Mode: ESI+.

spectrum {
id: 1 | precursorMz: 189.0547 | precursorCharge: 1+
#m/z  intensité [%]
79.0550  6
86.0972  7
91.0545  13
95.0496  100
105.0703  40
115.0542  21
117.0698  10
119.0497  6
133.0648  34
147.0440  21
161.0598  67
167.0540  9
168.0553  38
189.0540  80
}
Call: Composition C11H9O3+; not identified further. Confidence 1.00. Retention time: 48 s.
Fragment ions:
- 189.0540 C11H9O3+ precursor
- 161.0598 C10H9O2+ (loss of CO)
- 147.0440 C9H7O2+ (loss of C2H2O)
- 133.0648 C9H9O+ (loss of C2O2)
- 119.0497 C8H7O+ (loss of C3H2O2)
- 117.0698 C9H9+ (loss of C2O3)
- 115.0542 C9H7+ (loss of C2H2O3)
- 105.0703 C8H9+ (loss of C3O3)
- 91.0545 C7H7+ (loss of C4H2O3)

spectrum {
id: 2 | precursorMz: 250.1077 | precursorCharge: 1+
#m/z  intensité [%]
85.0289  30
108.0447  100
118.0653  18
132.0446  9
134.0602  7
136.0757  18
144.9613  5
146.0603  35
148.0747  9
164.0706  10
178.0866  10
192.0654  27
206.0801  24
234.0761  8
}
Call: Losses from the precursor: C5H8O4 to 118.0653. Ranked ion formulas (unconfirmed): C13H16NO4+ (71% of fragment height). Top candidate: [M+H]+ of C13H15NO4. Under C13H16NO4+: peaks explained: 234.0761 C12H12NO4+, 192.0654 C10H10NO3+, 178.0866 C10H12NO2+, 164.0706 C9H10NO2+, 146.0603 C9H8NO+, 136.0757 C8H10NO+, 134.0602 C8H8NO+, 132.0446 C8H6NO+, 118.0653 C8H8N+, 108.0447 C6H6NO+, 85.0289 C4H5O2+. Retention time: 54 s.

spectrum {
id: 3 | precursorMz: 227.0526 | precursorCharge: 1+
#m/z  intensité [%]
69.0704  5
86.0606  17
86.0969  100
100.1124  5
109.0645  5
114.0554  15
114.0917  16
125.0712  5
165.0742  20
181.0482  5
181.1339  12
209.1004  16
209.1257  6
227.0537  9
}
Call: Fragments with one fitting formula: 69.0704 C5H9+. Ranked ion formulas (unconfirmed): C6H15N2O3S2+ (48% of fragment height). Retention time: 47 s.

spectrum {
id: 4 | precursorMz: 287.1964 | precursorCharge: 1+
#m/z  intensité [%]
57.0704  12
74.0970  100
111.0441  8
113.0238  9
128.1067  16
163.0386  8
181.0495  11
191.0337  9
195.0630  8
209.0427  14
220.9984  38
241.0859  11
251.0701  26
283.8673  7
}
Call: Best ion formula, uncertain: C14H27N2O4+. Confidence 0.70. Retention time: 43 s.
Fragment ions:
- 128.1067 C7H14NO+
- 113.0238 C5H5O3+
- 111.0441 C6H7O2+
- 74.0970 C4H12N+
- 57.0704 C4H9+

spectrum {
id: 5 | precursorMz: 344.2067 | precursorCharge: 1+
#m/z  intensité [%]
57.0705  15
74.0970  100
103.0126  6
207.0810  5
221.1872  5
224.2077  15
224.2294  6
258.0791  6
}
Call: Best ion formula, uncertain: C17H30NO6+. Confidence 0.74. Retention time: 66 s.
Fragment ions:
- 74.0970 C4H12N+
- 57.0705 C4H9+

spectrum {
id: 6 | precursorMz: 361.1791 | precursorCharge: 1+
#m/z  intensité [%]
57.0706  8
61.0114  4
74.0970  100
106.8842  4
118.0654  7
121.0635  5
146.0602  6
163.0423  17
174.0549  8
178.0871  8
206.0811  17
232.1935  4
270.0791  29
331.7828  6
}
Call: Fragments with one fitting formula: 118.0654 C8H8N+, 74.0970 C4H12N+. Ranked ion formulas (unconfirmed): C19H26ClN4O+ (55% of fragment height); C16H29N2O5S+ (56% of fragment height). Retention time: 50 s.

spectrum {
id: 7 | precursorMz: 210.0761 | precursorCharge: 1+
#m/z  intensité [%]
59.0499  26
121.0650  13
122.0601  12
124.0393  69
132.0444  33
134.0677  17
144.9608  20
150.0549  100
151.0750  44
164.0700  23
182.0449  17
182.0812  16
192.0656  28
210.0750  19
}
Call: C10H12NO4+; most likely C10H11NO4 as [M+H]+. No structure assigned. Confidence 0.90. Retention time: 66 s.
Fragment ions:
- 210.0750 C10H12NO4+ precursor
- 192.0656 C10H10NO3+ (loss of H2O)
- 182.0812 C9H12NO3+ (loss of CO)
- 182.0449 C8H8NO4+ (loss of C2H4)
- 151.0750 C9H11O2+ (loss of CHNO2)
- 150.0549 C8H8NO2+ (loss of C2H4O2)
- 132.0444 C8H6NO+ (loss of C2H6O3)
- 124.0393 C6H6NO2+ (loss of C4H6O2)
- 122.0601 C7H8NO+ (loss of C3H4O3)
- 121.0650 C8H9O+ (loss of C2H3NO3)
- 59.0499 C3H7O+

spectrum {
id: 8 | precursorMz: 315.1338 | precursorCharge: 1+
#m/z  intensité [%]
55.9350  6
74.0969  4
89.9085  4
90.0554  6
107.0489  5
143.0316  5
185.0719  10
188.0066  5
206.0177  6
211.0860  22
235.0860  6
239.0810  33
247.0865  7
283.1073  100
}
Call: C17H19N2O4+; most likely C17H18N2O4 as [M+H]+. No structure assigned. Retention time: 57 s.

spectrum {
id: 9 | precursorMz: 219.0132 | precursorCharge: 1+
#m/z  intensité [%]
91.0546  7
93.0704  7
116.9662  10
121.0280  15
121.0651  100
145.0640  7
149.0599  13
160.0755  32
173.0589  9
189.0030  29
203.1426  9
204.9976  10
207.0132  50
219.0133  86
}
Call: Losses from the precursor: CH2O to 189.0030. Retention time: 51 s.

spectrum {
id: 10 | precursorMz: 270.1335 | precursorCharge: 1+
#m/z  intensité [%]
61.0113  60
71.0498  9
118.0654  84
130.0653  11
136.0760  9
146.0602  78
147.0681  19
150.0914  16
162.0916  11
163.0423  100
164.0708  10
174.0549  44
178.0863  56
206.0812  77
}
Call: Best ion formula, uncertain: C13H20NO5+. Confidence 0.59. Retention time: 52 s.
Fragment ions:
- 206.0812 C11H12NO3+ (loss of C2H8O2)
- 178.0863 C10H12NO2+ (loss of C3H8O3)
- 174.0549 C10H8NO2+ (loss of C3H12O3)
- 164.0708 C9H10NO2+
- 162.0916 C10H12NO+
- 150.0914 C9H12NO+
- 147.0681 C9H9NO+•
- 146.0602 C9H8NO+
- 136.0760 C8H10NO+
- 130.0653 C9H8N+
- 118.0654 C8H8N+
- 71.0498 C4H7O+

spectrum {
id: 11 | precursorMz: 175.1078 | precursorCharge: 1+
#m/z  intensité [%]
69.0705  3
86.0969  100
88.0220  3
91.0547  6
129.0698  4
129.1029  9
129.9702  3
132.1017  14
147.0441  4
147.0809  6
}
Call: Tentatively 2-(carbamoylamino)-3-methylpentanoic acid, CCC(C)C(NC(N)=O)C(=O)O or a related isomer (C7H14N2O3, [M+H]+). Likely class: Carboxylic acids and derivatives. Confidence 0.51. Retention time: 60 s.
Candidates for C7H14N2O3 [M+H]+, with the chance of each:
- 2-(carbamoylamino)-3-methylpentanoic acid, CCC(C)C(NC(N)=O)C(=O)O (0.40)
- CC(C)CC(NC(N)=O)C(=O)O (0.04)
- not listed (0.56)
Fragment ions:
- 132.1017 C6H14NO2+ (loss of HNCO)
- 129.1029 C6H13N2O+ (loss of CH2O2)
- 86.0969 C5H12N+ (loss of C2H3NO3)

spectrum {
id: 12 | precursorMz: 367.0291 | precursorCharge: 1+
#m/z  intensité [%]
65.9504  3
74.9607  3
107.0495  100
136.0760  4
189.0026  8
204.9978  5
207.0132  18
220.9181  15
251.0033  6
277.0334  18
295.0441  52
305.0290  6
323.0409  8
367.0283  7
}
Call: Fragments with one fitting formula: 107.0495 C7H7O+. Ranked ion formulas (unconfirmed): C15H16BrN2O4+ (76% of fragment height). Retention time: 67 s.

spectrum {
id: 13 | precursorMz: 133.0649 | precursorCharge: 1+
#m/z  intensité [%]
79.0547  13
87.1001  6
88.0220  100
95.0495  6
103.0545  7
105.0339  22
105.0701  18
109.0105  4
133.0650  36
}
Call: Composition C9H9O+; not identified further. Much of the strong signal is not assigned to this ion. Retention time: 69 s.

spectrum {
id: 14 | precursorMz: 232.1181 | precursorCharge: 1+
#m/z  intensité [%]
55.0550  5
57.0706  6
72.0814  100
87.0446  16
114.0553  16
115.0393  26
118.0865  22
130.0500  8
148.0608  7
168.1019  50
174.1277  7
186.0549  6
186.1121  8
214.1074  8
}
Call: Tentatively CC(C)C(NC(=O)CCCC(=O)O)C(=O)O or a related isomer (C10H17NO5, [M+H]+). Likely class: Carboxylic acids and derivatives. Confidence 0.52. Retention time: 48 s.
Candidates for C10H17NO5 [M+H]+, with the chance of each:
- CC(C)C(NC(=O)CCCC(=O)O)C(=O)O (0.37)
- not listed (0.63)
Fragment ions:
- 214.1074 C10H16NO4+ (loss of H2O)
- 186.1121 C9H16NO3+ (loss of CH2O2)
- 168.1019 C9H14NO2+ (loss of CH2O2 + H2O)
- 148.0608 C5H10NO4+ (loss of C5H8O)
- 130.0500 C5H8NO3+
- 118.0865 C5H12NO2+
- 115.0393 C5H7O3+
- 114.0553 C5H8NO2+
- 87.0446 C4H7O2+
- 72.0814 C4H10N+
- 57.0706 C4H9+
- 55.0550 C4H7+

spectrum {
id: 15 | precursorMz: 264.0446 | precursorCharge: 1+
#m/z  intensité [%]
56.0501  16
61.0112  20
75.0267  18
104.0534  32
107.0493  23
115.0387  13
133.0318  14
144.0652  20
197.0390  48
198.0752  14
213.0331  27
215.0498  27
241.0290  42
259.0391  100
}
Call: Fragments with one fitting formula: 107.0493 C7H7O+, 56.0501 C3H6N+. Retention time: 54 s.

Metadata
The study covers: Botrytis cinerea, Bacillus subtilis
Mass spectrometer: Q Exactive HF
Method: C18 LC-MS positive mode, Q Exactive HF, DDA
Dataset: Botrytis-Bacillus - Interaction
